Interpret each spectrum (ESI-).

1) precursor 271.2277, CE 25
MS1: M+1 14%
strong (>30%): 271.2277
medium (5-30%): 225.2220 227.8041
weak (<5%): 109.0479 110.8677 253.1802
Ion formula probably C16H31O3-. Observed at 317 s.

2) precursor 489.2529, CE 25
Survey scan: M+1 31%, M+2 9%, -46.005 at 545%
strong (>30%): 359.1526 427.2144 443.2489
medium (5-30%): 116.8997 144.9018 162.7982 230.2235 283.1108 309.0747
Ion formula probably C24H41O8S-. A better scan would help confirm this. Estimated probability 0.86. Observed at 331 s.
Assigned peaks: 359.1526 C17H27O6S-; 427.2144 C22H35O6S-

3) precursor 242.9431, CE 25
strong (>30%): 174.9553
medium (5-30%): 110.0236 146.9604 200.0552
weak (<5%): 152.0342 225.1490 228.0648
Likely inorganic or metal-containing ion. Estimated probability 0.80. The spectrum may be mixed. Observed at 313 s.

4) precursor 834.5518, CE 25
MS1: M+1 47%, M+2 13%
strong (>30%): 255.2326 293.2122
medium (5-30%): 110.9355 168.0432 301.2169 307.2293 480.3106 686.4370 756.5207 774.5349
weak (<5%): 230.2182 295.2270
Likely the lipid PC 34:2;O2 (C42H80NO10P, [M+HCOO]-). Estimated probability 0.90. Observed at 338 s.
Assigned peaks: 168.0432 C4H11NO4P-; 255.2326 C16H31O2-; 293.2122 C18H29O3-; 295.2270 C18H31O3-; 301.2169 C20H29O2-; 480.3106 C23H47NO7P-

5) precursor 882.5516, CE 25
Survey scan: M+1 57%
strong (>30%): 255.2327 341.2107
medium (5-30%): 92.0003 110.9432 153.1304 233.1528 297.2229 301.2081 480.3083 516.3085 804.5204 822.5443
Likely the lipid PC 38:6;O2 (C46H80NO10P, [M+HCOO]-). Estimated probability 0.88. Observed at 334 s.
Assigned peaks: 255.2327 C16H31O2-; 297.2229 C21H29O-; 480.3083 C23H47NO7P-; 516.3085 C26H47NO7P-

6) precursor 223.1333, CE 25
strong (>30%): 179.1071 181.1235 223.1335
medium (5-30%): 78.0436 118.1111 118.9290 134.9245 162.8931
Ion formula probably C13H19O3-. Estimated probability 0.88. The spectrum may be mixed. Observed at 329 s.
Assigned peaks: 179.1071 C11H15O2-; 181.1235 C11H17O2-; 223.1335 C13H19O3- precursor

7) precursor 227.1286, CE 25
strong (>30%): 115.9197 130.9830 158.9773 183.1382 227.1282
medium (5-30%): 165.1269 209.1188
Ion formula C12H19O4-; adduct and structure open. The spectrum may be mixed. Observed at 326 s.

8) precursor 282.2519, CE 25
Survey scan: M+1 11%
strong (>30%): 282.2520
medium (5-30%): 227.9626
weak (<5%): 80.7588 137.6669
Ion formula probably C18H33O2-. The selected precursor is its M+1 isotope peak. Observed at 324 s.

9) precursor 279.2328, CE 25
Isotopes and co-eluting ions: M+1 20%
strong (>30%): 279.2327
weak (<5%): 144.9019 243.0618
Ion formula C18H31O2-; adduct and structure open. Possibly formed in the source. Observed at 314 s.

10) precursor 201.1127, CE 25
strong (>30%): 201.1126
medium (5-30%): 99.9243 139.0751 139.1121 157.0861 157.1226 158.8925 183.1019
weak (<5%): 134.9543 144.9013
Ion formula probably C10H17O4-. Estimated probability 0.69. The spectrum may be mixed. Observed at 316 s.
Assigned peaks: 139.1121 C9H15O-; 157.0861 C8H13O3-; 157.1226 C9H17O2-; 183.1019 C10H15O3-; 201.1126 C10H17O4- precursor

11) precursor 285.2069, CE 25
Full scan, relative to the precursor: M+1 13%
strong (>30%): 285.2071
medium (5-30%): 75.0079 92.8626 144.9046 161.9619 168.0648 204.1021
Ion formula probably C16H29O4-. Observed at 320 s.

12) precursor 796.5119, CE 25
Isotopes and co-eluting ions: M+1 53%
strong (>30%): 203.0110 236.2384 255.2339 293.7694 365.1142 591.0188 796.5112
Ion formula probably C43H75NO10P-. A better scan would help confirm this. Observed at 329 s.

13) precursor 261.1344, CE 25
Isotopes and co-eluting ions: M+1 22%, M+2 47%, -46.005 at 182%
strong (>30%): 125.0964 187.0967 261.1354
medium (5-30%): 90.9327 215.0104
Ion formula probably C12H21O6-. Estimated probability 0.85. Observed at 333 s.
Assigned peaks: 125.0964 C8H13O-; 187.0967 C9H15O4-; 261.1354 C12H21O6- precursor

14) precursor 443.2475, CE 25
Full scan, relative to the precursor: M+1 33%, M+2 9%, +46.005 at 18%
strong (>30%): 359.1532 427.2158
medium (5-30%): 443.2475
Ion formula probably C23H39O6S-. This ion alone may not settle the call. Estimated probability 0.66. Observed at 330 s.
Assigned peaks: 359.1532 C17H27O6S-; 427.2158 C22H35O6S-; 443.2475 C23H39O6S- precursor

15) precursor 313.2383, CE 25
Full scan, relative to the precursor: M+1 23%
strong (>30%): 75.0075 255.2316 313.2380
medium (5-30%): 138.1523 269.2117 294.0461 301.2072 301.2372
Ion C18H33O4-, likely [M-H]- of C18H34O4; structure open. Observed at 324 s.

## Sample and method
Sample origin: Mus musculus
Acquired on: Thermo Q Exactive Plus Orbitrap
Preparation in this study: Liver lipids extracted by MTBE/methanol/water, dried under nitrogen; reversed-phase C18 UPLC; Q Exactive Plus, positive and negative ESI, MS1 200-1800, HCD MS2; LipidSearch identification.
Study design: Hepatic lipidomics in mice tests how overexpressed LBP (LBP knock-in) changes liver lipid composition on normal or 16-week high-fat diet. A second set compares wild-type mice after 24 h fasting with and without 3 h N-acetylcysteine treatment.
This injection: genotype: wild type; treatment: 24 h fasting, no NAC; material: liver; method: negative mode, reversed phase C18
Title: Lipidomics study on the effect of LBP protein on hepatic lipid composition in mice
